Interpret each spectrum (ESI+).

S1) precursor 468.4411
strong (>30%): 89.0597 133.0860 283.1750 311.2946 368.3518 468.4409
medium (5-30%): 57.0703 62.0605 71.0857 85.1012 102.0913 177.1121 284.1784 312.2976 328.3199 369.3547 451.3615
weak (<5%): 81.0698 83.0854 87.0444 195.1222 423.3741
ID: [M+H]+ of C29H57NO3; a weak lead is CCCCCCCCCCCCCCCCCC(=O)OCCN1C(C)(C)CC(O)CC1(C)C or something close to it. Likely class: Fatty Acyls. RT 362 s.
Candidates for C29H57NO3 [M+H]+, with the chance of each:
CCCCCCCCCCCCCCCCCC(=O)OCCN1C(C)(C)CC(O)CC1(C)C, p=0.39
not listed, p=0.61
Assigned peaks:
57.0703 C4H9+
62.0605 C2H8NO+
71.0857 C5H11+
81.0698 C6H9+
83.0854 C6H11+
85.1012 C6H13+
87.0444 C4H7O2+
102.0913 C5H12NO+
311.2946 C20H39O2+ (C9H19NO lost)
368.3518 C23H46NO2+ (C6H12O lost)
468.4409 C29H58NO3+ precursor

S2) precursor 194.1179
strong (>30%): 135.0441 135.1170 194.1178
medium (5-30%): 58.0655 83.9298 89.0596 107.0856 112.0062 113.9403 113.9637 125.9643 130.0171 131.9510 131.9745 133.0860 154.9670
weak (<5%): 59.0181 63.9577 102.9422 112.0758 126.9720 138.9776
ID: Ion formula probably C11H16NO2+. This scan alone may not settle the call. RT 363 s.
Candidates, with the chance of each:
(3-carboxyphenyl)methyl-trimethylazanium, C[N+](C)(C)Cc1cccc(C(=O)O)c1 as [M]+, p=0.24
(4-carboxyphenyl)methyl-trimethylazanium, C[N+](C)(C)Cc1ccc(C(=O)O)cc1 as [M]+, p=0.13
1,3-Benzodioxolylbutanamine, CCC(N)Cc1ccc2c(c1)OCO2 as [M+H]+, p=0.05
not listed, p=0.58
Assigned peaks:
58.0655 C3H8N+ (C8H8O2 lost)
107.0856 C8H11+ (C3H5NO2 lost)
112.0758 C6H10NO+ (C5H6O lost)
135.0441 C8H7O2+ (C3H9N lost)
135.1170 C10H15+ (CHNO2 lost)
194.1178 C11H16NO2+ precursor

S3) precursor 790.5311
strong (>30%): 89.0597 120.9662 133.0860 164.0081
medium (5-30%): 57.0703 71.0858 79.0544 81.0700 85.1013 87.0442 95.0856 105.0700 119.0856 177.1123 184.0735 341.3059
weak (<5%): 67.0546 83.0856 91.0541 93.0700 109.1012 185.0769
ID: Small ions: 133.0860 C6H13O3+, 119.0856 C9H11+, 105.0700 C8H9+, 95.0856 C7H11+, 89.0597 C4H9O2+, 87.0442 C4H7O2+, 85.1013 C6H13+, 81.0700 C6H9+, 79.0544 C6H7+, 71.0858 C5H11+, 57.0703 C4H9+. Often a marker: 133.0860 (polyethylene glycol unit), 89.0597 (polyethylene glycol unit); isomers are possible. RT 364 s.

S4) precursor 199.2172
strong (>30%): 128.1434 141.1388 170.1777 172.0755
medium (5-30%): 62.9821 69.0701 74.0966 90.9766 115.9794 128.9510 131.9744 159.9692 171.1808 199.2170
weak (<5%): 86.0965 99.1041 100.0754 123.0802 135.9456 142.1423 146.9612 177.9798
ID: Small ions: 141.1388 C8H17N2+, 128.1434 C8H18N+, 74.0966 C4H12N+, 69.0701 C5H9+. Candidate ion formulas, none certain: C12H27N2+, score 0.30. RT 365 s.

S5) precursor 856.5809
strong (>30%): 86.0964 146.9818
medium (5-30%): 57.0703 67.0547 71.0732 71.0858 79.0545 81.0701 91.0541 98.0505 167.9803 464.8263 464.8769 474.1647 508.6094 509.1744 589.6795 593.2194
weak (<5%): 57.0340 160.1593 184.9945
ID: Likely the lipid PC 40:6 (C48H84NO8P, [M+Na]+). RT 366 s.
Assigned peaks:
57.0340 C3H5O+
57.0703 C4H9+
67.0547 C5H7+
71.0858 C5H11+
79.0545 C6H7+
81.0701 C6H9+
86.0964 C5H12N+
91.0541 C7H7+
146.9818 C2H5NaO4P+
474.1647 C22H30NNaO7P+

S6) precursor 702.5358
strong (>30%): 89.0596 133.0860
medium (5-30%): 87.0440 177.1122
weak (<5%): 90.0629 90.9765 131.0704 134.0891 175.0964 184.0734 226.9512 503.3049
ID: Ion formula probably C35H76NO12+. RT 367 s.
Candidates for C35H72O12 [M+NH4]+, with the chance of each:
CCCCCCCCCCCCCOCCOCCOCCOCCOCCOCCOCCOCCOCCOCCOCCO, p=0.41
not listed, p=0.59
Assigned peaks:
87.0440 C4H7O2+
89.0596 C4H9O2+
133.0860 C6H13O3+
177.1122 C8H17O4+

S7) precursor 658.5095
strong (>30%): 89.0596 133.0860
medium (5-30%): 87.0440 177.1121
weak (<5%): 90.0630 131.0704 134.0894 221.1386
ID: Ion C33H72NO11+, likely [M+NH4]+ of C33H68O11; structure open. Likely class: Organooxygen compounds. RT 369 s.
Candidates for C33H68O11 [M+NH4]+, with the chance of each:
C13-Alcohol-10-ethoxylate, CCCCCCCCCCCCCOCCOCCOCCOCCOCCOCCOCCOCCOCCOCCO, p=0.23
CCCCCCCCCCCC(C)OCCOCCOCCOCCOCCOCCOCCOCCOCCOCCO, p=0.20
CC(C)CCCCCCCCCCOCCOCCOCCOCCOCCOCCOCCOCCOCCOCCO, p=0.05
not listed, p=0.52
Assigned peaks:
87.0440 C4H7O2+
89.0596 C4H9O2+
133.0860 C6H13O3+
177.1121 C8H17O4+

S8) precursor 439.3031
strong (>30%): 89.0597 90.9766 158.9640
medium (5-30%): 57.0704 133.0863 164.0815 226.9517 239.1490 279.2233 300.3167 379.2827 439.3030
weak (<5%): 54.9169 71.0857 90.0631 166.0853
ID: Small ions: 164.0815 C8H10N3O+, 133.0863 C6H13O3+, 89.0597 C4H9O2+, 57.0704 C4H9+. Often a marker: 133.0863 (polyethylene glycol unit), 89.0597 (polyethylene glycol unit); isomers are possible. RT 373 s.

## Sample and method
Organism: Mus sp.
Acquired on: Q Exactive
Preparation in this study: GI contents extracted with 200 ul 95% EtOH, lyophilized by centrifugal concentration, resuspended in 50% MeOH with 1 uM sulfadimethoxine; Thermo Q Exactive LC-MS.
Material: small intestine lumen contents
Dataset: Mice GI lumen contents
Keywords: Metabolomics, Mice, Mice GI contents
